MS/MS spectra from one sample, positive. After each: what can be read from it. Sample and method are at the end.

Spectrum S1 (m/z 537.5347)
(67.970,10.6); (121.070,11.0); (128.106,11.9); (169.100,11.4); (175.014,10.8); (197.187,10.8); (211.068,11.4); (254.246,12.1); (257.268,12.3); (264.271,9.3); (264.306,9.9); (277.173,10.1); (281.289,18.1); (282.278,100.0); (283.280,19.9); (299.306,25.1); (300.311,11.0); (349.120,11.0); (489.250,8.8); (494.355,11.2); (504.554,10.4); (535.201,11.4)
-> Tentative composition C34H69N2O2+. A better scan would help confirm this. Retention time: 10.1 min.

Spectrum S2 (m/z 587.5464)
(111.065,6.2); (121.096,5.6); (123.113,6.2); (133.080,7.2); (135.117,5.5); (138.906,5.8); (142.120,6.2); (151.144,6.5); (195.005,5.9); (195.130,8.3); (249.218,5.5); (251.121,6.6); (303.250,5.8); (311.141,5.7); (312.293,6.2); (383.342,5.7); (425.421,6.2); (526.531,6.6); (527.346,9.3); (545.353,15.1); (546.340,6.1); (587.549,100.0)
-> Tentative composition C36H72N2NaO2+. This ion alone may not settle the call. Retention time: 10.4 min.

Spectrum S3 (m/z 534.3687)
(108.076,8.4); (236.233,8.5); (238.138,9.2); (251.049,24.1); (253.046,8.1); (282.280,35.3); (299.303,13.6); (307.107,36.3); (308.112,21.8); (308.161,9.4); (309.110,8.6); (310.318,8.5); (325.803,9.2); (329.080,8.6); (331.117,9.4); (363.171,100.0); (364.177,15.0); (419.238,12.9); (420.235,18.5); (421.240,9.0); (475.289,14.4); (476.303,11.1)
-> Tentative composition C31H53NO4P+. A better scan would help confirm this. Confidence 0.74. Retention time: 10.4 min.
Peak assignments: 363.171: C20H28O4P+; 307.107: C16H20O4P+; 282.280: C18H36NO+

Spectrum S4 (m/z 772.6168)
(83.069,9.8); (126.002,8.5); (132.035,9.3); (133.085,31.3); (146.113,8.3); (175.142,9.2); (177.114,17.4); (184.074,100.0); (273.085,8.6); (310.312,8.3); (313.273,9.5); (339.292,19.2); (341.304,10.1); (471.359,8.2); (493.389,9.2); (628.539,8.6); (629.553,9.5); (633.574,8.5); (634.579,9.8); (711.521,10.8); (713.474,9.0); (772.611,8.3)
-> A weak lead: PC O-36:2, C44H86NO7P, [M+H]+. A better scan would help confirm this. Confidence 0.68. Retention time: 9.9 min.
Peak assignments: 772.611: precursor; 629.553: C41H73O4+; 628.539: C37H75NO4P+; 471.359: C27H52O4P+; 341.304: C21H41O3+; 313.273: C19H37O3+; 310.312: C20H40NO+

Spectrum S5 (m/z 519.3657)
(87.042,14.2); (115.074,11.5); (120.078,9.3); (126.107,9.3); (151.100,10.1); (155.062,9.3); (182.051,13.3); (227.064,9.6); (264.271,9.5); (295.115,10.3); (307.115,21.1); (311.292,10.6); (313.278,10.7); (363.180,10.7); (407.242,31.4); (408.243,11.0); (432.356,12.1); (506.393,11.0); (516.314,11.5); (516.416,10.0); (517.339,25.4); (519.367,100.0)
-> Tentative composition C29H52NaO6+. A better scan would help confirm this. Retention time: 10.4 min.

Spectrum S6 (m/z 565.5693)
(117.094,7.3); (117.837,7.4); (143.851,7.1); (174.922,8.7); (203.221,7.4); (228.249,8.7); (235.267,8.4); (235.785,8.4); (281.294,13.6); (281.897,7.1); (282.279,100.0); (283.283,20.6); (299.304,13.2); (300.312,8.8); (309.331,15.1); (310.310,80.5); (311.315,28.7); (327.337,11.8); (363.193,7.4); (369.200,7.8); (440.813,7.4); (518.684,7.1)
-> [M+H]+ of C36H72N2O2; a weak lead is N-[2-(hexadecanoylamino)ethyl]octadecanamide, CCCCCCCCCCCCCCCCCC(=O)NCCNC(=O)CCCCCCCCCCCCCCC or something close to it. A better scan would help confirm this. Confidence 0.69. Retention time: 10.3 min.
Candidates for C36H72N2O2 [M+H]+, with the chance of each: N-[2-(hexadecanoylamino)ethyl]octadecanamide, CCCCCCCCCCCCCCCCCC(=O)NCCNC(=O)CCCCCCCCCCCCCCC: 0.69; something else: 0.31
Peak assignments: 327.337: C20H43N2O+; 310.310: C20H40NO+; 299.304: C18H39N2O+; 282.279: C18H36NO+; 281.294: C18H37N2+

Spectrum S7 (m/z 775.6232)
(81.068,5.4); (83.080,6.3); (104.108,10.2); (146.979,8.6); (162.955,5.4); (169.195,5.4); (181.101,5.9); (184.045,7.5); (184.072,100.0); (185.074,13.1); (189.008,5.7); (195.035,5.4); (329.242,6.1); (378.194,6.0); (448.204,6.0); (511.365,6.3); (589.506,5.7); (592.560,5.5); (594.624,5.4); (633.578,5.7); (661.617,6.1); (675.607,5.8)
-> By mass alone: 169.195 C12H25+, 104.108 C5H14NO+. No formula scored well. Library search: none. Retention time: 9.2 min.

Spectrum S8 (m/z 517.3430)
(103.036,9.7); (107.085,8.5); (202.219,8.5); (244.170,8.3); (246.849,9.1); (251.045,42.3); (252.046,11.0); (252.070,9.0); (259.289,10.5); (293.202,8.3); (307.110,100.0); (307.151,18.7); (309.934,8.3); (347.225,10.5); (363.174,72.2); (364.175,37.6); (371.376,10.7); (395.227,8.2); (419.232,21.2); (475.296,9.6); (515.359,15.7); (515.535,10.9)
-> Composition C31H50O4P+; not identified further. A better scan would help confirm this. Retention time: 10.4 min.

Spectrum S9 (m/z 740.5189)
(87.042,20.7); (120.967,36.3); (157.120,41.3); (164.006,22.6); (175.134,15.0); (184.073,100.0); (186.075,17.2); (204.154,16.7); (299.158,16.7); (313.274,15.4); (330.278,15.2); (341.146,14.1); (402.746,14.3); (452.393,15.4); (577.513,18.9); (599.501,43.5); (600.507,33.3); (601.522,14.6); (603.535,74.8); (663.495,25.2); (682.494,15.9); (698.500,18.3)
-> Tentative composition C39H76NNaO8P+. This ion alone may not settle the call. Confidence 0.81. Retention time: 10.0 min.
Peak assignments: 599.501: C37H68NaO4+; 313.274: C19H37O3+; 175.134: C9H19O3+; 164.006: C2H8NNaO4P+; 120.967: C2H2O4P+

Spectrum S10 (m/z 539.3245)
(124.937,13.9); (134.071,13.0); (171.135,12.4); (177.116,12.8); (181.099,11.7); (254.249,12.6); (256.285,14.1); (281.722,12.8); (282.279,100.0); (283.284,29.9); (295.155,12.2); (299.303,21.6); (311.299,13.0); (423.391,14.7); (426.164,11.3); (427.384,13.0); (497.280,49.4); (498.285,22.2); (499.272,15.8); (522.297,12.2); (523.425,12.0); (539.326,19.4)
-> Tentative composition C31H49NaO4P+. This ion alone may not settle the call. Some main peaks are unassigned, so the spectrum may be mixed. Retention time: 10.4 min.

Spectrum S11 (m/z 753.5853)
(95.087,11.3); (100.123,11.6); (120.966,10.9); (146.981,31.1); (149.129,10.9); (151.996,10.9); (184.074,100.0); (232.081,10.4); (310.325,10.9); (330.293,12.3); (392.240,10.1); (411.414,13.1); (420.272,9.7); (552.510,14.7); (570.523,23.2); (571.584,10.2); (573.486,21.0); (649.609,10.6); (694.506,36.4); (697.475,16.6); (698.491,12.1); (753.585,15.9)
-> Tentative composition C43H82N2O6P+. A better scan would help confirm this. Retention time: 9.1 min.

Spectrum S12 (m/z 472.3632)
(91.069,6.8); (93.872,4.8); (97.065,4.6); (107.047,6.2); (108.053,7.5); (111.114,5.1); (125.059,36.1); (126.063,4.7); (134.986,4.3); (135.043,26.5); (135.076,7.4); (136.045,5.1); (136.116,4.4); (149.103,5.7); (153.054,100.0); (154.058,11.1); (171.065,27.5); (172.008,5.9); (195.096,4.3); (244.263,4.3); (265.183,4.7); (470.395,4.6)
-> Tentative composition C26H50NO6+. Confidence 0.60. Retention time: 9.7 min.
Peak assignments: 244.263: C15H34NO+; 171.065: C8H11O4+; 153.054: C8H9O3+; 135.043: C8H7O2+; 125.059: C7H9O2+; 97.065: C6H9O+

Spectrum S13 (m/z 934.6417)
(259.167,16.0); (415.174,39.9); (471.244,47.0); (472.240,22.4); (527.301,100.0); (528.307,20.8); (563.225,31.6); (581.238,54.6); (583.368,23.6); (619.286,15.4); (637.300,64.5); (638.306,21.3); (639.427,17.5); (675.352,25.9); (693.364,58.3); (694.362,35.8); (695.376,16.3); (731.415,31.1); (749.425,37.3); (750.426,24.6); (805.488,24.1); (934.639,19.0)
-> Tentative composition C56H88NO10+. This ion alone may not settle the call. Confidence 0.61. Retention time: 10.1 min.
Peak assignments: 934.639: precursor; 805.488: C48H69O10+; 749.425: C44H61O10+; 695.376: C40H55O10+; 694.362: C39H52NO10+; 693.364: C40H53O10+; 639.427: C39H59O7+; 637.300: C36H45O10+; 581.238: C32H37O10+; 415.174: C23H27O7+; 259.167: C17H23O2+

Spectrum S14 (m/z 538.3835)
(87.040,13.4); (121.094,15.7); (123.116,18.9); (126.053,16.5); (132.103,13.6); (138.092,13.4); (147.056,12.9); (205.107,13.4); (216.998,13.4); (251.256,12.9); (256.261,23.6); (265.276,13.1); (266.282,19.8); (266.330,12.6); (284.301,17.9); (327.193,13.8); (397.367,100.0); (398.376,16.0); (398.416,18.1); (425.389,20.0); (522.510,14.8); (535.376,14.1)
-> Tentative composition C27H57NO7P+. A better scan would help confirm this. Retention time: 8.7 min.

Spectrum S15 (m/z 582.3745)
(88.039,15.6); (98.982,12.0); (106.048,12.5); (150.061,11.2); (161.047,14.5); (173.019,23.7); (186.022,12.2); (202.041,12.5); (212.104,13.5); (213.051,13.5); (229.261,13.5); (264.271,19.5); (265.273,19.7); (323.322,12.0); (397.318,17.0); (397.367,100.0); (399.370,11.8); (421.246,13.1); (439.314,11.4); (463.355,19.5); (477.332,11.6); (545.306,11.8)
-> Tentative composition C28H57NO9P+. Confidence 0.58. Retention time: 8.8 min.
Peak assignments: 477.332: C25H50O6P+; 463.355: C25H52O5P+; 439.314: C22H48O6P+; 397.367: C25H49O3+; 213.051: C6H14O6P+; 212.104: C7H19NO4P+; 173.019: C3H10O6P+; 88.039: C3H6NO2+

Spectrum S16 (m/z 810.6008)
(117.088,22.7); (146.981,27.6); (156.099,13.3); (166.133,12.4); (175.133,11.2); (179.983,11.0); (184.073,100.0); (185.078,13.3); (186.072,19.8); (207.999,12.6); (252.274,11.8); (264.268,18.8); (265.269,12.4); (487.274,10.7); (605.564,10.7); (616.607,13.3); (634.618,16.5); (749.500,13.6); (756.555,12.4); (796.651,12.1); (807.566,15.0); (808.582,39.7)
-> Likely the lipid PC 38:4 (C46H84NO8P, [M+H]+). Retention time: 10.3 min.

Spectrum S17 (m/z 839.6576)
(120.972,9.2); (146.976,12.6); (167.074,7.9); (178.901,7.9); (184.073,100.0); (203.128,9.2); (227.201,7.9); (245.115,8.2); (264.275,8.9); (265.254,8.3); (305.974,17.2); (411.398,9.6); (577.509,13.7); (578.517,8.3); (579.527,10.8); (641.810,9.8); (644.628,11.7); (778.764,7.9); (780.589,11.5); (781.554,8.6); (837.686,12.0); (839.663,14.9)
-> Tentative composition C48H92N2O7P+. A better scan would help confirm this. Confidence 0.83. Retention time: 9.3 min.
Peak assignments: 839.663: precursor; 780.589: C45H83NO7P+; 411.398: C30H51+; 265.254: C18H33O+; 227.201: C14H27O2+

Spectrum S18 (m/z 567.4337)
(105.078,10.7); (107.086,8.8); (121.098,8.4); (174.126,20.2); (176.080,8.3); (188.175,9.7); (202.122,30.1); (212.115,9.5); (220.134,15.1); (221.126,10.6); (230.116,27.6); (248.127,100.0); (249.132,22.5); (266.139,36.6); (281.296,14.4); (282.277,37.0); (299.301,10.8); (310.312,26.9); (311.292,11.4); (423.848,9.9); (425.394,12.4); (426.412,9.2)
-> By mass alone: 107.086 C8H11+. Ranked ion formulas (unconfirmed): C32H59N2O6+, score 0.08. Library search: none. Retention time: 9.8 min.

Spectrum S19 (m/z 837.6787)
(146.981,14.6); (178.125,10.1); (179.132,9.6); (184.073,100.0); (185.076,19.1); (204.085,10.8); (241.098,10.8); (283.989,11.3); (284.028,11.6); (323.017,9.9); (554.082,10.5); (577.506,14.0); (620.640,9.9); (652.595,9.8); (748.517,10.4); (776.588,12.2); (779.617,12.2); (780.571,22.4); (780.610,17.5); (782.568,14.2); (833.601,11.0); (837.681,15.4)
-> Tentative composition C49H94N2O6P+. A better scan would help confirm this. Retention time: 9.0 min.

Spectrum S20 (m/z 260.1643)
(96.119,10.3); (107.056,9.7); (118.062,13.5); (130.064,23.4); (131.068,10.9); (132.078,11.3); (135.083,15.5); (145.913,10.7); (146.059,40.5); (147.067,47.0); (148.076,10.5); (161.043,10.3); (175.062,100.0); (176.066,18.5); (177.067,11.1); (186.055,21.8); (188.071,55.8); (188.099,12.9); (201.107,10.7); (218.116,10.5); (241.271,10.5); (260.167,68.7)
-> Neutral losses: C3H6 to 218.116. Ranked ion formulas (unconfirmed): C16H22NO2+, score 0.72. Top candidate: [M+H]+ of C16H21NO2. If C16H22NO2+: peaks explained: 218.116 C13H16NO2+, 188.071 C11H10NO2+, 148.076 C9H10NO+, 146.059 C9H8NO+, 130.064 C9H8N+. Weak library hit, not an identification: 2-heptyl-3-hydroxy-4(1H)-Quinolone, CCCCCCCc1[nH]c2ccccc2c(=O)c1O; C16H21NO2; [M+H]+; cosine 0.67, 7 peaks. Retention time: 10.1 min.

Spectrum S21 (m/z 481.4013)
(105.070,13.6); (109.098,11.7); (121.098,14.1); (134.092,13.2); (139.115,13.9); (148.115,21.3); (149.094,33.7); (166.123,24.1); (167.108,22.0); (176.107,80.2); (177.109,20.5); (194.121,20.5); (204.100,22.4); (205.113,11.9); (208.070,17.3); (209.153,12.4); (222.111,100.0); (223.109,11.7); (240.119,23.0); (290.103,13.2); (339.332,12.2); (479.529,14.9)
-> By mass alone: 167.108 C10H15O2+, 105.070 C8H9+. No formula scored well. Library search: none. Retention time: 9.9 min.

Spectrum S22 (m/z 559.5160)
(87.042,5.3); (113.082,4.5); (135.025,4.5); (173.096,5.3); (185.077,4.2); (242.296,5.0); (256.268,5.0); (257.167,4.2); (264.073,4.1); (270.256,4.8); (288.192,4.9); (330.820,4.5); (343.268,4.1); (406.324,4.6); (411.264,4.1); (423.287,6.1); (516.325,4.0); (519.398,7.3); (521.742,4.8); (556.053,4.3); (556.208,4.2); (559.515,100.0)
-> Tentative composition C34H68N2NaO2+. This ion alone may not settle the call. Retention time: 10.5 min.

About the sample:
Species named by the depositors: Homo sapiens
Mass spectrometer: maXis
Preparation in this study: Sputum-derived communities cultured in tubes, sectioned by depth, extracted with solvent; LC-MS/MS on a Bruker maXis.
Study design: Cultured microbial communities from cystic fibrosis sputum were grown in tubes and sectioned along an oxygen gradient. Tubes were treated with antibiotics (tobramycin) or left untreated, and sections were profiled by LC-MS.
Material: sputum culture section
Dataset: 3D WinCF Tubes
Tags: cystic fibrosis
